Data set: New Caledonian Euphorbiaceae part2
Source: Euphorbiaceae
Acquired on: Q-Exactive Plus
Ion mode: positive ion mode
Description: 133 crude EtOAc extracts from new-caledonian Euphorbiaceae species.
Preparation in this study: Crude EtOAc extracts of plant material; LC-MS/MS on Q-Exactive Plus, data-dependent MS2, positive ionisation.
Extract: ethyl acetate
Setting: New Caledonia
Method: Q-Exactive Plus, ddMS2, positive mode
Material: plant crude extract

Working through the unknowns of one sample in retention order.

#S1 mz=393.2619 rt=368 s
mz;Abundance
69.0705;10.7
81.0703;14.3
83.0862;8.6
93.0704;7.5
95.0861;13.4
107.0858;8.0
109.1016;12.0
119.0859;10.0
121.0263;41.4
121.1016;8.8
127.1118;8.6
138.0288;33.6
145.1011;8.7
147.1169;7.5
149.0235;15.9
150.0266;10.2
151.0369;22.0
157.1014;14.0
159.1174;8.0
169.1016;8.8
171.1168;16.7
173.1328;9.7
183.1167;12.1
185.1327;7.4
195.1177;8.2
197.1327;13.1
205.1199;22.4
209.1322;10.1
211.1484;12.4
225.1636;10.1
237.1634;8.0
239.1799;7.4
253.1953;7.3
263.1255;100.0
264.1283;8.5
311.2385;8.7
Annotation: Fragments with one fitting formula: 173.1328 C13H17+, 171.1168 C13H15+, 169.1016 C13H13+, 159.1174 C12H15+, 157.1014 C12H13+, 147.1169 C11H15+, 145.1011 C11H13+, 127.1118 C8H15O+, 119.0859 C9H11+, 109.1016 C8H13+, 107.0858 C8H11+, 95.0861 C7H11+, 93.0704 C7H9+, 83.0862 C6H11+, 81.0703 C6H9+, 69.0705 C5H9+.

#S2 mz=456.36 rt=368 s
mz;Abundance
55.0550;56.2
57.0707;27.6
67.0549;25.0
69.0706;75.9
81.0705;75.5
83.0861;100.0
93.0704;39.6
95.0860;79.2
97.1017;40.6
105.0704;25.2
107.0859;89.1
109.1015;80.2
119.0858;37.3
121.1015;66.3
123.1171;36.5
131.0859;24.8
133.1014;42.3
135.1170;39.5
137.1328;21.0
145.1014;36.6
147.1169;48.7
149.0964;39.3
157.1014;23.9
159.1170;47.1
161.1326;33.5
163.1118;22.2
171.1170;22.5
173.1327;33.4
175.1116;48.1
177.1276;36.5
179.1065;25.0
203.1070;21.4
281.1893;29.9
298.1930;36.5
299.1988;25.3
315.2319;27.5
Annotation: Fragments with one fitting formula: 173.1327 C13H17+, 171.1170 C13H15+, 161.1326 C12H17+, 159.1170 C12H15+, 157.1014 C12H13+, 149.0964 C10H13O+, 147.1169 C11H15+, 145.1014 C11H13+, 137.1328 C10H17+, 135.1170 C10H15+, 131.0859 C10H11+, 123.1171 C9H15+, 119.0858 C9H11+, 109.1015 C8H13+, 107.0859 C8H11+, 105.0704 C8H9+, 97.1017 C7H13+, 95.0860 C7H11+, 93.0704 C7H9+, 83.0861 C6H11+, 81.0705 C6H9+, 69.0706 C5H9+, 67.0549 C5H7+, 57.0707 C4H9+, 55.0550 C4H7+.

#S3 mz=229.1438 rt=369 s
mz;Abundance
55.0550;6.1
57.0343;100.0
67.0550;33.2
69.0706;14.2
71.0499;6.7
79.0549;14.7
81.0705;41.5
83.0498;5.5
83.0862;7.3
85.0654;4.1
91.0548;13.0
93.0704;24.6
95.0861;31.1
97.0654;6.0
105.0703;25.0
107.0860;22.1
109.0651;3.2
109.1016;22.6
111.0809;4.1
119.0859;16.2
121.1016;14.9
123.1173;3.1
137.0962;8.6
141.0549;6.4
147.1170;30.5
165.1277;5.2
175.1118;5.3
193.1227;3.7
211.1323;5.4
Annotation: Fragments with one fitting formula: 165.1277 C11H17O+, 141.0549 C7H9O3+, 137.0962 C9H13O+, 109.1016 C8H13+, 107.0860 C8H11+, 97.0654 C6H9O+, 95.0861 C7H11+, 93.0704 C7H9+, 83.0862 C6H11+, 83.0498 C5H7O+, 81.0705 C6H9+, 79.0549 C6H7+, 71.0499 C4H7O+, 69.0706 C5H9+, 67.0550 C5H7+.

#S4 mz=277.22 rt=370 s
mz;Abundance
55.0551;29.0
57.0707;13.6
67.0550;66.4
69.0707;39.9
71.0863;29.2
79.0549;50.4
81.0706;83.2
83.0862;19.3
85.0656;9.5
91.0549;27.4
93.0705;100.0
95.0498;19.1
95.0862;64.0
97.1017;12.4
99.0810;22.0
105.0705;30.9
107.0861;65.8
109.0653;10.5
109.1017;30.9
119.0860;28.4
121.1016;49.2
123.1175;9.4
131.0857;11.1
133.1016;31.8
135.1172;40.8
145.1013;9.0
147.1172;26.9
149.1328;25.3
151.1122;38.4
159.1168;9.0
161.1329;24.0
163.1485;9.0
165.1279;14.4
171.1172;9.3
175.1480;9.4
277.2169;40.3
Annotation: Fragments with one fitting formula: 71.0863 C5H11+, 69.0707 C5H9+, 67.0550 C5H7+.

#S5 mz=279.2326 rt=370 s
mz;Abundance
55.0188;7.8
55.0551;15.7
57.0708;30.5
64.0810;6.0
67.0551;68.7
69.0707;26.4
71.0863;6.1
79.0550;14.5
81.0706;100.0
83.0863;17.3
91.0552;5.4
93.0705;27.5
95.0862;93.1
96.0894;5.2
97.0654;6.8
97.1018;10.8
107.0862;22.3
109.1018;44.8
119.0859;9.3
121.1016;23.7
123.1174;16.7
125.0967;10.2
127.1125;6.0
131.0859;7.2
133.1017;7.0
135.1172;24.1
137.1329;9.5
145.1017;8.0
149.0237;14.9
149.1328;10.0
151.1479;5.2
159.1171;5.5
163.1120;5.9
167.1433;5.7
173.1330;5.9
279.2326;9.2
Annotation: Fragments with one fitting formula: 167.1433 C11H19O+, 163.1120 C11H15O+, 151.1479 C11H19+, 149.1328 C11H17+, 137.1329 C10H17+, 135.1172 C10H15+, 127.1125 C8H15O+, 125.0967 C8H13O+, 123.1174 C9H15+, 119.0859 C9H11+, 109.1018 C8H13+, 107.0862 C8H11+, 97.1018 C7H13+, 97.0654 C6H9O+, 95.0862 C7H11+, 93.0705 C7H9+, 83.0863 C6H11+, 81.0706 C6H9+, 79.0550 C6H7+, 71.0863 C5H11+.

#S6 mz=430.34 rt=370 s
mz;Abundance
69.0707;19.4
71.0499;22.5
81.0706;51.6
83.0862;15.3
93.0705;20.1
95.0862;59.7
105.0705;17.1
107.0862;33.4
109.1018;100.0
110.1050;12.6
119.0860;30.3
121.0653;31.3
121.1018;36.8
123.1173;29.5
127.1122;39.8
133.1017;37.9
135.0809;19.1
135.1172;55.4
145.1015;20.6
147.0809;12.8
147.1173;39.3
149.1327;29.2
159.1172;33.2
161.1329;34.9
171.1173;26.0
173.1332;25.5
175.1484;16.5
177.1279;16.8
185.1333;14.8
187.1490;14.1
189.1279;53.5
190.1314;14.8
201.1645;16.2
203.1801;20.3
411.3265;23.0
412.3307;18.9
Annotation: Ion C28H45O3+, likely [M+H]+ of C28H44O3; structure open. What was isolated is the M+1 isotope of that ion. Estimated probability 0.78.

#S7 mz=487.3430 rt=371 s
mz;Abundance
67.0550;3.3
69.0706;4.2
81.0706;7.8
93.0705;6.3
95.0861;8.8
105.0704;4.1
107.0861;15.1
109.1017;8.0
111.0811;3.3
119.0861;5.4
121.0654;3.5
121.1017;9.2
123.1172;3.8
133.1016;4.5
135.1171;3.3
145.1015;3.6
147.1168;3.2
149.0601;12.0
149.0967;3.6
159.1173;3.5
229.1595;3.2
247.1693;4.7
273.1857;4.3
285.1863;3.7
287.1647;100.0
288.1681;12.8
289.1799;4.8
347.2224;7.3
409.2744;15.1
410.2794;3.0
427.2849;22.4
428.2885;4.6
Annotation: Fragments with one fitting formula: 119.0861 C9H11+, 109.1017 C8H13+, 107.0861 C8H11+, 95.0861 C7H11+, 93.0705 C7H9+, 81.0706 C6H9+.

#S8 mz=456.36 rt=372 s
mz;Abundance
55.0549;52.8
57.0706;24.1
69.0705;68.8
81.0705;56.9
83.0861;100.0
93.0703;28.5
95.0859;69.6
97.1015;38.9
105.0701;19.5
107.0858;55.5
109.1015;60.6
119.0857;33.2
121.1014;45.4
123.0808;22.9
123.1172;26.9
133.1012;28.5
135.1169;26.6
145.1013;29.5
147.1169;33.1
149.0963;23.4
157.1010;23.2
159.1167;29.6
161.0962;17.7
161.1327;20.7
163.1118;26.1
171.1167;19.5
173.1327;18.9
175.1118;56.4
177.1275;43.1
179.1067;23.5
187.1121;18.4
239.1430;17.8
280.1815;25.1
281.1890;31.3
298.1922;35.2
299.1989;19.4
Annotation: Fragments with one fitting formula: 173.1327 C13H17+, 171.1167 C13H15+, 163.1118 C11H15O+, 161.1327 C12H17+, 159.1167 C12H15+, 157.1010 C12H13+, 149.0963 C10H13O+, 147.1169 C11H15+, 145.1013 C11H13+, 135.1169 C10H15+, 123.1172 C9H15+, 123.0808 C8H11O+, 119.0857 C9H11+, 109.1015 C8H13+, 107.0858 C8H11+, 105.0701 C8H9+, 97.1015 C7H13+, 95.0859 C7H11+, 93.0703 C7H9+, 83.0861 C6H11+, 81.0705 C6H9+, 69.0705 C5H9+, 57.0706 C4H9+, 55.0549 C4H7+.

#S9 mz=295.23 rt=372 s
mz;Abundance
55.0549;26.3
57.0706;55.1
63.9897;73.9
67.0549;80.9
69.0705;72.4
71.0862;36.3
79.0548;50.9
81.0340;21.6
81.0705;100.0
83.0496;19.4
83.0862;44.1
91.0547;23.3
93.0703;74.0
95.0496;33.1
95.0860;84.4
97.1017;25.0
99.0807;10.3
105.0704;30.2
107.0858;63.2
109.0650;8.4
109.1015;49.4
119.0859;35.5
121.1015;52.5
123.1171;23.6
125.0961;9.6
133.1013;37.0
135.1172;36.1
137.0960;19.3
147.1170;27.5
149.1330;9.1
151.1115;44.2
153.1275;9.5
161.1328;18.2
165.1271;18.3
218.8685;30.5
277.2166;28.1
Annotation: Fragments with one fitting formula: 95.0860 C7H11+, 95.0496 C6H7O+, 93.0703 C7H9+, 91.0547 C7H7+, 83.0862 C6H11+, 83.0496 C5H7O+, 81.0705 C6H9+, 81.0340 C5H5O+, 79.0548 C6H7+, 71.0862 C5H11+, 69.0705 C5H9+, 67.0549 C5H7+, 57.0706 C4H9+, 55.0549 C4H7+. Often a marker: 91.0547 (benzyl or tropylium); isomers are possible.

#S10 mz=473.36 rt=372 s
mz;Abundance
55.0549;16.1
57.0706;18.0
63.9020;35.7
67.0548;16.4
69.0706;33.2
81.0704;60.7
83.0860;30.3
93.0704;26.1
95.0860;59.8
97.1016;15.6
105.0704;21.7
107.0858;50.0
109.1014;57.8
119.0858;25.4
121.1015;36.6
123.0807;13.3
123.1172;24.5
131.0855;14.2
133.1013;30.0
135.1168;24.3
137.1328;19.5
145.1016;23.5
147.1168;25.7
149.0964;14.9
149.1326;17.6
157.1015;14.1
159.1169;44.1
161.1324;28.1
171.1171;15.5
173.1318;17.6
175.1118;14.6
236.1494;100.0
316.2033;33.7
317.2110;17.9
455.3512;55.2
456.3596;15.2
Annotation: Fragments with one fitting formula: 171.1171 C13H15+, 161.1324 C12H17+, 159.1169 C12H15+, 157.1015 C12H13+, 149.1326 C11H17+, 149.0964 C10H13O+, 147.1168 C11H15+, 145.1016 C11H13+, 137.1328 C10H17+, 135.1168 C10H15+, 131.0855 C10H11+, 123.1172 C9H15+, 123.0807 C8H11O+, 119.0858 C9H11+, 109.1014 C8H13+, 107.0858 C8H11+, 105.0704 C8H9+, 97.1016 C7H13+, 95.0860 C7H11+, 93.0704 C7H9+, 83.0860 C6H11+, 81.0704 C6H9+, 69.0706 C5H9+, 67.0548 C5H7+, 57.0706 C4H9+, 55.0549 C4H7+.

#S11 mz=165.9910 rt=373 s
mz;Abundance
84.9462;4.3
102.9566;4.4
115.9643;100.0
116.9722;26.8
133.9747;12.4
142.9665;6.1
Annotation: Reads as inorganic or metal-containing ion. Estimated probability 0.80.

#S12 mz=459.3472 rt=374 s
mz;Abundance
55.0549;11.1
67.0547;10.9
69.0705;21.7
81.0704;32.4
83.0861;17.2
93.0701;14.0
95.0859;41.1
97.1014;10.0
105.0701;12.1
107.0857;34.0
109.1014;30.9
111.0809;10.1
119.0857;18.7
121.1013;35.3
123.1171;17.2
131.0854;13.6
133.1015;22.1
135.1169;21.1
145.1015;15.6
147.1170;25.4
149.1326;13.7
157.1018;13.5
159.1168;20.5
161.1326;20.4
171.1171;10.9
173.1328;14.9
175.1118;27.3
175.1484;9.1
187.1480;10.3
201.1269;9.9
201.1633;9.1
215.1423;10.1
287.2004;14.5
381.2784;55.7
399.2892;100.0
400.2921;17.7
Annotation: Fragments with one fitting formula: 173.1328 C13H17+, 171.1171 C13H15+, 161.1326 C12H17+, 159.1168 C12H15+, 157.1018 C12H13+, 149.1326 C11H17+, 147.1170 C11H15+, 145.1015 C11H13+, 135.1169 C10H15+, 131.0854 C10H11+, 123.1171 C9H15+, 119.0857 C9H11+, 111.0809 C7H11O+, 109.1014 C8H13+, 107.0857 C8H11+, 105.0701 C8H9+, 97.1014 C7H13+, 95.0859 C7H11+, 93.0701 C7H9+, 83.0861 C6H11+, 81.0704 C6H9+, 69.0705 C5H9+, 67.0547 C5H7+, 55.0549 C4H7+.

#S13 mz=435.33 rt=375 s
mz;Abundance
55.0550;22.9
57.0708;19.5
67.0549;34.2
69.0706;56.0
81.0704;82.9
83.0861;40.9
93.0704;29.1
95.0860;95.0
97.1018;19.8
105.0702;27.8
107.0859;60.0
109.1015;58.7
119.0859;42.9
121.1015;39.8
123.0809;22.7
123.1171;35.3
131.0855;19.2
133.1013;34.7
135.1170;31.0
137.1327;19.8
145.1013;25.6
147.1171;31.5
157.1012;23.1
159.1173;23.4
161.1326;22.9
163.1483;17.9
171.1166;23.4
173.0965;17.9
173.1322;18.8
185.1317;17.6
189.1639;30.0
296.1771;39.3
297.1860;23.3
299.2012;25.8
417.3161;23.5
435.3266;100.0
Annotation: Fragments with one fitting formula: 173.1322 C13H17+, 171.1166 C13H15+, 163.1483 C12H19+, 161.1326 C12H17+, 159.1173 C12H15+, 157.1012 C12H13+, 147.1171 C11H15+, 145.1013 C11H13+, 137.1327 C10H17+, 135.1170 C10H15+, 131.0855 C10H11+, 123.1171 C9H15+, 123.0809 C8H11O+, 119.0859 C9H11+, 109.1015 C8H13+, 107.0859 C8H11+, 105.0702 C8H9+, 97.1018 C7H13+, 95.0860 C7H11+, 93.0704 C7H9+, 83.0861 C6H11+, 81.0704 C6H9+, 69.0706 C5H9+, 67.0549 C5H7+, 55.0550 C4H7+.

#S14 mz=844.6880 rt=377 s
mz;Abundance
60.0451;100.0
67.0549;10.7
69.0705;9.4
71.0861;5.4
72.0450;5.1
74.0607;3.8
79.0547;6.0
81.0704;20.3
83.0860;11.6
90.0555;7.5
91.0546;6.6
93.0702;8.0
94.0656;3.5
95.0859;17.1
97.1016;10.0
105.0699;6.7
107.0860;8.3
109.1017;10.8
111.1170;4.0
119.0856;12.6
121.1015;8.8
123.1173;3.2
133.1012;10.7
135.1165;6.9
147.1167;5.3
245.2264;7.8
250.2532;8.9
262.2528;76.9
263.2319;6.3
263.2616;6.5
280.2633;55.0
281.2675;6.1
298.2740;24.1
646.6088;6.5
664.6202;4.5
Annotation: Fragments with one fitting formula: 147.1167 C11H15+, 135.1165 C10H15+, 119.0856 C9H11+, 109.1017 C8H13+, 107.0860 C8H11+, 105.0699 C8H9+, 97.1016 C7H13+, 95.0859 C7H11+, 93.0702 C7H9+, 91.0546 C7H7+, 90.0555 C3H8NO2+, 83.0860 C6H11+, 81.0704 C6H9+, 79.0547 C6H7+, 72.0450 C3H6NO+, 71.0861 C5H11+, 69.0705 C5H9+, 67.0549 C5H7+, 60.0451 C2H6NO+.

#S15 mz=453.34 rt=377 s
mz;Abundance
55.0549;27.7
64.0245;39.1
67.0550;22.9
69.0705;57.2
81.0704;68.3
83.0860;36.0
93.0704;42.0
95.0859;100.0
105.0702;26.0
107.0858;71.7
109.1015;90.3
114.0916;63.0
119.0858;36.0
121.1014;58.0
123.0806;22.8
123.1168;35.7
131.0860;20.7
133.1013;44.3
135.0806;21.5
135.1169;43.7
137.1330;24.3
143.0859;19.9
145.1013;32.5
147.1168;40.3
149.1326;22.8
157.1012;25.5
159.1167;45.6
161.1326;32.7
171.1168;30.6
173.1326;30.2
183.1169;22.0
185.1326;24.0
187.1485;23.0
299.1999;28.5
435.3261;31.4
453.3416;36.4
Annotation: Fragments with one fitting formula: 173.1326 C13H17+, 171.1168 C13H15+, 161.1326 C12H17+, 159.1167 C12H15+, 157.1012 C12H13+, 149.1326 C11H17+, 147.1168 C11H15+, 145.1013 C11H13+, 143.0859 C11H11+, 137.1330 C10H17+, 135.1169 C10H15+, 135.0806 C9H11O+, 131.0860 C10H11+, 123.1168 C9H15+, 123.0806 C8H11O+, 119.0858 C9H11+, 114.0916 C6H12NO+, 109.1015 C8H13+, 107.0858 C8H11+, 105.0702 C8H9+, 95.0859 C7H11+, 93.0704 C7H9+, 83.0860 C6H11+, 81.0704 C6H9+, 69.0705 C5H9+, 67.0550 C5H7+, 55.0549 C4H7+.

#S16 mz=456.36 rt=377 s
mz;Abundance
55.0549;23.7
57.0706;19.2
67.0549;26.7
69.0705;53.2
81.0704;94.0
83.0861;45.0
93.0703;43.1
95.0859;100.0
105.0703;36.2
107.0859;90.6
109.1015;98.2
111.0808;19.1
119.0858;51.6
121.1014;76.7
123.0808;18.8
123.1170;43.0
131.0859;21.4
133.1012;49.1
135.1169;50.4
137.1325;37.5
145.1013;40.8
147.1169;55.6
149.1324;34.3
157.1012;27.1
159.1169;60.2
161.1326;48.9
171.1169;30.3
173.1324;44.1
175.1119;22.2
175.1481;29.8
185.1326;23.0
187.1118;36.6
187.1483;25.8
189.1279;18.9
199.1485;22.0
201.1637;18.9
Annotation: Fragments with one fitting formula: 173.1324 C13H17+, 171.1169 C13H15+, 161.1326 C12H17+, 159.1169 C12H15+, 157.1012 C12H13+, 149.1324 C11H17+, 147.1169 C11H15+, 145.1013 C11H13+, 137.1325 C10H17+, 135.1169 C10H15+, 131.0859 C10H11+, 123.1170 C9H15+, 123.0808 C8H11O+, 119.0858 C9H11+, 111.0808 C7H11O+, 109.1015 C8H13+, 107.0859 C8H11+, 105.0703 C8H9+, 95.0859 C7H11+, 93.0703 C7H9+, 83.0861 C6H11+, 81.0704 C6H9+, 69.0705 C5H9+, 67.0549 C5H7+, 57.0706 C4H9+, 55.0549 C4H7+.
